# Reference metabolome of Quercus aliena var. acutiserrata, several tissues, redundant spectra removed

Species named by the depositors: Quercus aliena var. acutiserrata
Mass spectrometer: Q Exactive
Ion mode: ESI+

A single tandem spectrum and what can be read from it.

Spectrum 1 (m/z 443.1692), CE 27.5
strong (>30%): 131.049 [C9H7O+] 137.060 [C8H9O2+] 147.044 [C9H7O2+] 163.075 [C10H11O2+] 263.090 383.148 [C22H23O6+ loss of C2H4O2]
medium (5-30%): 91.055 [C7H7+] 103.055 [C8H7+] 129.070 [C10H9+] 157.064 [C11H9O+] 185.059 [C12H9O2+] 217.085 [C13H13O3+] 245.078 351.122 [C21H19O5+ loss of C3H8O3]
Result: Tentative composition C24H27O8+. (p = 0.80)
